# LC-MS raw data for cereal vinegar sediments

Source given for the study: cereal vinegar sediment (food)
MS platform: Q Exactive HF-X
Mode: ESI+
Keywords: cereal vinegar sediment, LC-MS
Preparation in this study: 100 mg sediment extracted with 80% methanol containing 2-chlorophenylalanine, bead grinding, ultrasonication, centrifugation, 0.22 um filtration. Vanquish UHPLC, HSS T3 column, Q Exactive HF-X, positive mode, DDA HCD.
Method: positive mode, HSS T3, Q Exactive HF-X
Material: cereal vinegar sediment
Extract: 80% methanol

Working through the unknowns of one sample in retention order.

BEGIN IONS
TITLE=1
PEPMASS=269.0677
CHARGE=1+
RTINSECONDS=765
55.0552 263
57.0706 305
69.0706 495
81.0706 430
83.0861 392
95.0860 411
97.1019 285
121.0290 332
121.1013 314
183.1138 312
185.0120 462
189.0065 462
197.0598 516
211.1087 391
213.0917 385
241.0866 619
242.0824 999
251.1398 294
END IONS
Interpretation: Low-mass fragments fit 121.1013 C9H13+, 97.1019 C7H13+, 95.0860 C7H11+, 83.0861 C6H11+, 81.0706 C6H9+, 69.0706 C5H9+, 57.0706 C4H9+. No confident formula. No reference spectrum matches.

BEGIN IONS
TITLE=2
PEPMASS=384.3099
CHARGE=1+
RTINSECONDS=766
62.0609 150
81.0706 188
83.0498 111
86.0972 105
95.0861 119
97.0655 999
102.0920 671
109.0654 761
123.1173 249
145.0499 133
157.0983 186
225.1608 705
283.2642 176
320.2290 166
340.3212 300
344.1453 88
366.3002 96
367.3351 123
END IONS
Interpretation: Tentative composition C22H42NO4+. Estimated probability 0.90.
Fragment ions: 62.0609 = C2H8NO+; 81.0706 = C6H9+; 83.0498 = C5H7O+; 86.0972 = C5H12N+; 95.0861 = C7H11+; 97.0655 = C6H9O+; 102.0920 = C5H12NO+; 109.0654 = C7H9O+; 123.1173 = C9H15+; 145.0499 = C6H9O4+; 283.2642 = C18H35O2+; 340.3212 = C21H42NO2+ (CO2 lost)

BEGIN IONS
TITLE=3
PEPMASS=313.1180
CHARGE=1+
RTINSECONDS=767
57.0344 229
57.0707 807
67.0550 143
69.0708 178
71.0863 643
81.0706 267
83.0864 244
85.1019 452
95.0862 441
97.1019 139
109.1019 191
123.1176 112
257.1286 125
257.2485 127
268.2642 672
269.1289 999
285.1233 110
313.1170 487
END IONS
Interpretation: Precursor loses CO2 to 269.1289. Low-mass fragments fit 123.1176 C9H15+, 109.1019 C8H13+, 97.1019 C7H13+, 95.0862 C7H11+, 85.1019 C6H13+, 83.0864 C6H11+, 81.0706 C6H9+, 71.0863 C5H11+, 69.0708 C5H9+, 67.0550 C5H7+, 57.0707 C4H9+, 57.0344 C3H5O+. No confident formula. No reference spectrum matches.

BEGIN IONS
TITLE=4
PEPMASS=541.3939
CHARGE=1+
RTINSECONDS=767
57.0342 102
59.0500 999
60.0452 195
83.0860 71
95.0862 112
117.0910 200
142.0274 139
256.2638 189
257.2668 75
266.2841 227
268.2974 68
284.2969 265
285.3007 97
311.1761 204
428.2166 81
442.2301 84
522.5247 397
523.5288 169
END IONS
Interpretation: Likely PPG (9), CC(O)COC(C)COC(C)COC(C)COC(C)COC(C)COC(C)COC(C)COC(C)CO (C27H56O10, [M+H]+).

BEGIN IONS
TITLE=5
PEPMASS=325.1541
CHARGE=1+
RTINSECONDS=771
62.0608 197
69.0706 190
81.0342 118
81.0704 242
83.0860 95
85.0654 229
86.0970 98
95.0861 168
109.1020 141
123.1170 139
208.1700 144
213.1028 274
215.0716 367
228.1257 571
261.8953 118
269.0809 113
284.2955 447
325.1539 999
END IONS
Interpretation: Low-mass fragments fit 123.1170 C9H15+, 109.1020 C8H13+, 95.0861 C7H11+, 86.0970 C5H12N+, 85.0654 C5H9O+, 83.0860 C6H11+, 81.0704 C6H9+, 81.0342 C5H5O+, 69.0706 C5H9+, 62.0608 C2H8NO+. Commonly read as 86.0970 (leucine or isoleucine immonium), though other structures fit. No confident formula. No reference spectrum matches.

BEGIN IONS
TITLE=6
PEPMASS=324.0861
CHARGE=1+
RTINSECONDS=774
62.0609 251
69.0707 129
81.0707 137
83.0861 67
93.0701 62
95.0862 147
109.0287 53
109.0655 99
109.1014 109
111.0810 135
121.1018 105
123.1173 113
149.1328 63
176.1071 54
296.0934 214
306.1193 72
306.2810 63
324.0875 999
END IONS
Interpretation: Precursor loses CO to 296.0934. Tentative formulas, best first: C10H18N3O7S+ (84% of fragment height). If right, neutral C10H17N3O7S, [M+H]+. If C10H18N3O7S+: fragments: 296.0934 C9H18N3O6S+, 123.1173 C9H15+, 121.1018 C9H13+, 111.0810 C7H11O+, 109.1014 C8H13+, 109.0655 C7H9O+, 109.0287 C6H5O2+, 95.0862 C7H11+, 93.0701 C7H9+, 83.0861 C6H11+, 81.0707 C6H9+, 69.0707 C5H9+, 62.0609 C2H8NO+. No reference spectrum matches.

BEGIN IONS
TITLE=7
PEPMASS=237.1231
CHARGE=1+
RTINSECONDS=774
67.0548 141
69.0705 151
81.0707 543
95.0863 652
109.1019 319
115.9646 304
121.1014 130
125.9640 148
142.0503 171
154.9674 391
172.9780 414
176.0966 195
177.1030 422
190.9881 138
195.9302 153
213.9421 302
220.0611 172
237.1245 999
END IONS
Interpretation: Tentatively Cyclobarbital, CCC1(C2=CCCCC2)C(=O)NC(=O)NC1=O (C12H16N2O3, [M+H]+). Estimated probability 0.56.
Candidates for C12H16N2O3 [M+H]+, with the chance of each: 0.56 Cyclobarbital, CCC1(C2=CCCCC2)C(=O)NC(=O)NC1=O; 0.04 CC1=C(C)CC2(C(=O)NC(=O)NC2=O)C(C)C1; 0.40 other
Fragment ions: 67.0548 = C5H7+; 69.0705 = C5H9+; 81.0707 = C6H9+; 95.0863 = C7H11+; 109.1019 = C8H13+; 121.1014 = C9H13+; 142.0503 = C6H8NO3+ (C6H9N lost); 177.1030 = C10H13N2O+ (C2H4O2 lost); 237.1245 = C12H17N2O3+ precursor

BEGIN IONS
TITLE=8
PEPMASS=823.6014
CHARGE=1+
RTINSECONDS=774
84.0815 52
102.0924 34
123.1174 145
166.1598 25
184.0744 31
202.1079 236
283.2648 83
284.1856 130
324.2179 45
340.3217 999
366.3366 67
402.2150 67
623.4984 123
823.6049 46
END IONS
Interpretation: Low-mass fragments fit 123.1174 C9H15+, 84.0815 C5H10N+. No confident formula. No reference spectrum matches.

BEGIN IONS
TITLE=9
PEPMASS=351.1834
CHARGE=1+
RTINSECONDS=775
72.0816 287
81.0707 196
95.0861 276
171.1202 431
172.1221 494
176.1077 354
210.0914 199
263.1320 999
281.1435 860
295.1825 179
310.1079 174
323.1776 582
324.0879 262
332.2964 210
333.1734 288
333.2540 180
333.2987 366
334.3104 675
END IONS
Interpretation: Precursor loses H2O to 333.1734, C6H12O6 to 171.1202. Low-mass fragments fit 95.0861 C7H11+, 81.0707 C6H9+, 72.0816 C4H10N+. No confident formula. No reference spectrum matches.

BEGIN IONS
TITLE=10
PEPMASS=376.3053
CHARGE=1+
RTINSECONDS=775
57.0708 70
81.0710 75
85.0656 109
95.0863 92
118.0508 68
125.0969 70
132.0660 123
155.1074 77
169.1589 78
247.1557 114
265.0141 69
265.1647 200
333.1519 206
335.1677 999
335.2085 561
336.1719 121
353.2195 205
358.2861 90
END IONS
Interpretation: Tentative composition C20H42NO5+. Much of the strong signal is not assigned to this ion.

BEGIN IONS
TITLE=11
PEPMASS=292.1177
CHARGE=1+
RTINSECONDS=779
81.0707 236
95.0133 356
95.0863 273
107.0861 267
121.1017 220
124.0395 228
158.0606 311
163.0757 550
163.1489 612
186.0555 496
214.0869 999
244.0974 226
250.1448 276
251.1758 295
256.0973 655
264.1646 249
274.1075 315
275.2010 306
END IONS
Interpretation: Ion C15H18NO5+, likely [M+H]+ of C15H17NO5; structure open. Estimated probability 0.71.
Fragment ions: 81.0707 = C6H9+; 95.0133 = C5H3O2+; 95.0863 = C7H11+; 107.0861 = C8H11+; 121.1017 = C9H13+; 124.0395 = C6H6NO2+; 158.0606 = C10H8NO+; 163.0757 = C10H11O2+; 186.0555 = C11H8NO2+; 214.0869 = C13H12NO2+ (C2H6O3 lost); 244.0974 = C14H14NO3+ (CH4O2 lost); 256.0973 = C15H14NO3+ (2 H2O lost); 274.1075 = C15H16NO4+ (H2O lost)

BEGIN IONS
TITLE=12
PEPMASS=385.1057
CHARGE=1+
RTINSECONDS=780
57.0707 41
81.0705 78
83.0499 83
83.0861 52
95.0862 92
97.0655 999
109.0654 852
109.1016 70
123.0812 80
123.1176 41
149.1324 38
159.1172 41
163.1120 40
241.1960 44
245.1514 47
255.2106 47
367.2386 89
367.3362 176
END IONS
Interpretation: Low-mass fragments fit 123.0812 C8H11O+, 109.1016 C8H13+, 109.0654 C7H9O+, 97.0655 C6H9O+, 95.0862 C7H11+, 83.0861 C6H11+, 83.0499 C5H7O+, 81.0705 C6H9+. Tentative formulas, best first: C16H21N2O7S+ (76% of fragment height); C24H17O5+ (72% of fragment height). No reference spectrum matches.

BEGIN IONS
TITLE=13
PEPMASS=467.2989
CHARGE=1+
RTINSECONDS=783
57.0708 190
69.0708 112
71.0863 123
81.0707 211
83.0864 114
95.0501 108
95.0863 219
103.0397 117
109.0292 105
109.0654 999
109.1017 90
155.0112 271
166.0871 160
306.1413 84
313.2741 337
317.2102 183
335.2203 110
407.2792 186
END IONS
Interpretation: Precursor loses C2H4O2 to 407.2792. Low-mass fragments fit 109.1017 C8H13+, 109.0654 C7H9O+, 109.0292 C6H5O2+, 103.0397 C4H7O3+, 95.0863 C7H11+, 95.0501 C6H7O+, 83.0864 C6H11+, 81.0707 C6H9+, 71.0863 C5H11+, 69.0708 C5H9+, 57.0708 C4H9+. No confident formula. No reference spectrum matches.

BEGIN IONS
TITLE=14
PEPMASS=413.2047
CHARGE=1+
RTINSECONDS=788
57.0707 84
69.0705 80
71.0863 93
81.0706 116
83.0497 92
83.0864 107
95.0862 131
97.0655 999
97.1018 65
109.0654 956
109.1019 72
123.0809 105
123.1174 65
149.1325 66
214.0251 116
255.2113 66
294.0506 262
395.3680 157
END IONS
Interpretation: Low-mass fragments fit 149.1325 C11H17+, 123.1174 C9H15+, 123.0809 C8H11O+, 109.1019 C8H13+, 109.0654 C7H9O+, 97.1018 C7H13+, 97.0655 C6H9O+, 95.0862 C7H11+, 83.0864 C6H11+, 83.0497 C5H7O+, 81.0706 C6H9+, 71.0863 C5H11+, 69.0705 C5H9+, 57.0707 C4H9+. Tentative formulas, best first: C21H30N2NaO5+ (85% of fragment height). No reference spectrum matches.

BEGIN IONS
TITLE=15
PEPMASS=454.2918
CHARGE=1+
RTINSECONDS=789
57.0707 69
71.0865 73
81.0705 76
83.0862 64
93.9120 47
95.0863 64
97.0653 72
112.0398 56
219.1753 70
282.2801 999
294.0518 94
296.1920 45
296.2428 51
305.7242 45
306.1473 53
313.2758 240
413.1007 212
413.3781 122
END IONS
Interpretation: Likely the lipid LPE 16:0 (C21H44NO7P, [M+H]+). Estimated probability 0.74.
Fragment ions: 57.0707 = C4H9+; 71.0865 = C5H11+; 81.0705 = C6H9+; 83.0862 = C6H11+; 95.0863 = C7H11+; 97.0653 = C6H9O+; 112.0398 = C5H6NO2+; 219.1753 = C15H23O+; 282.2801 = C18H36NO+; 313.2758 = C19H37O3+

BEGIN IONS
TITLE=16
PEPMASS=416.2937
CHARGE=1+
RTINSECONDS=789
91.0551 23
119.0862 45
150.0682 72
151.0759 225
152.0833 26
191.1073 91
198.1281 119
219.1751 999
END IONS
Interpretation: Tentative formulas, best first: C21H42N3O3S+ (97% of fragment height). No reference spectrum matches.

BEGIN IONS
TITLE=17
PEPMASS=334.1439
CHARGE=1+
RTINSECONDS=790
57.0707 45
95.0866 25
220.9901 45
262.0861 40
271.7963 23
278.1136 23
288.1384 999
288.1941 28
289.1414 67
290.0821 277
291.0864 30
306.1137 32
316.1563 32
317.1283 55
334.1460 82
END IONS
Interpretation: Tentative composition C21H20NO3+.

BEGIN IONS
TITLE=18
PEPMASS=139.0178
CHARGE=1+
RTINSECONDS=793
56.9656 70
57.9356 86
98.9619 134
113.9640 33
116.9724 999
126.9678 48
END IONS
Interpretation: Likely inorganic or metal-containing ion. Estimated probability 0.80.

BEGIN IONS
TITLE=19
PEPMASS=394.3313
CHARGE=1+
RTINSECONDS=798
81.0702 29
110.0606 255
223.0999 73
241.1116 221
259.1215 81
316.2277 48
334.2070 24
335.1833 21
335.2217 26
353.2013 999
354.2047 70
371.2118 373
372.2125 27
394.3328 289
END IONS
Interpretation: Tentative composition C24H44NO3+. Much of the strong signal is not assigned to this ion.

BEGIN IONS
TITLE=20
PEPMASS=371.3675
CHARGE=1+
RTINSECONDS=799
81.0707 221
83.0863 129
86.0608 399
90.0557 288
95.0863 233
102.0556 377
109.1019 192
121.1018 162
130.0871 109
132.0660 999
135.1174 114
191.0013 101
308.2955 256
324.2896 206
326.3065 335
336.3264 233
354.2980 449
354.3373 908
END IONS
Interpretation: Low-mass fragments fit 135.1174 C10H15+, 132.0660 C5H10NO3+, 130.0871 C6H12NO2+, 121.1018 C9H13+, 109.1019 C8H13+, 102.0556 C4H8NO2+, 95.0863 C7H11+, 90.0557 C3H8NO2+, 86.0608 C4H8NO+, 83.0863 C6H11+, 81.0707 C6H9+. No confident formula. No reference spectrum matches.

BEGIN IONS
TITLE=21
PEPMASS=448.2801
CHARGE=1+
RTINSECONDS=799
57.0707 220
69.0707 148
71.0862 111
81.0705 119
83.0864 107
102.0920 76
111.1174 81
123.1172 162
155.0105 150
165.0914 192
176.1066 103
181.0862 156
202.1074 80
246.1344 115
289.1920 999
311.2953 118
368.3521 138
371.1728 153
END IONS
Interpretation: Tentative composition C24H38N3O5+. Estimated probability 0.57.
Fragment ions: 57.0707 = C4H9+; 69.0707 = C5H9+; 71.0862 = C5H11+; 81.0705 = C6H9+; 83.0864 = C6H11+; 102.0920 = C5H12NO+; 111.1174 = C8H15+; 123.1172 = C9H15+; 165.0914 = C10H13O2+; 181.0862 = C10H13O3+; 202.1074 = C9H16NO4+; 246.1344 = C11H20NO5+; 289.1920 = C17H25N2O2+

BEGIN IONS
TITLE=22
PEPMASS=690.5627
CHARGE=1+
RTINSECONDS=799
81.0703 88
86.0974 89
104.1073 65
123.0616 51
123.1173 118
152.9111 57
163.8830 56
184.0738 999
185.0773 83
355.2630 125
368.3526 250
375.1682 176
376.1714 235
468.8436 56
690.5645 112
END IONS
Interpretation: Low-mass fragments fit 123.1173 C9H15+, 104.1073 C5H14NO+, 86.0974 C5H12N+, 81.0703 C6H9+. No confident formula. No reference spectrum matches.

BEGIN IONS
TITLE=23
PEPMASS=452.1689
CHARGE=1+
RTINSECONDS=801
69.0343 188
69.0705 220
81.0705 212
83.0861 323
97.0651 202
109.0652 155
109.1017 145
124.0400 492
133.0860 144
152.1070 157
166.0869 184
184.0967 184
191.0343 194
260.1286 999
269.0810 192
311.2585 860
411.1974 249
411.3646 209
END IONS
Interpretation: Low-mass fragments fit 124.0400 C6H6NO2+, 109.1017 C8H13+, 109.0652 C7H9O+, 97.0651 C6H9O+, 83.0861 C6H11+, 81.0705 C6H9+, 69.0705 C5H9+, 69.0343 C4H5O+. No confident formula. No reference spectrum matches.

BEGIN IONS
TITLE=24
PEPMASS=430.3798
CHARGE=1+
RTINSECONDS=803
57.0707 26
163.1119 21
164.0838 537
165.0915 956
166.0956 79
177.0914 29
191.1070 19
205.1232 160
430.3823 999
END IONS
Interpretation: No confident formula. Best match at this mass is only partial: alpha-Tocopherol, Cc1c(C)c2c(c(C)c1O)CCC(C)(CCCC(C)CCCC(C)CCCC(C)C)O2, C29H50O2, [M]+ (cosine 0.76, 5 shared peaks).

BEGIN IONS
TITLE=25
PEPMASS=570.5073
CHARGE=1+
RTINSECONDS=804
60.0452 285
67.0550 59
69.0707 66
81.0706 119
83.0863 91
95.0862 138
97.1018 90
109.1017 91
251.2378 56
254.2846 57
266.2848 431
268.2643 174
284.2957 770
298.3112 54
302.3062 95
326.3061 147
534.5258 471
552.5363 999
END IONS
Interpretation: Tentative composition C34H68NO5+. This spectrum alone may not be enough to confirm it. Estimated probability 0.65.
Fragment ions: 60.0452 = C2H6NO+; 67.0550 = C5H7+; 69.0707 = C5H9+; 81.0706 = C6H9+; 83.0863 = C6H11+; 95.0862 = C7H11+; 97.1018 = C7H13+; 109.1017 = C8H13+; 251.2378 = C17H31O+; 254.2846 = C17H36N+; 266.2848 = C18H36N+; 268.2643 = C17H34NO+; 284.2957 = C18H38NO+; 298.3112 = C19H40NO+; 302.3062 = C18H40NO2+; 326.3061 = C20H40NO2+
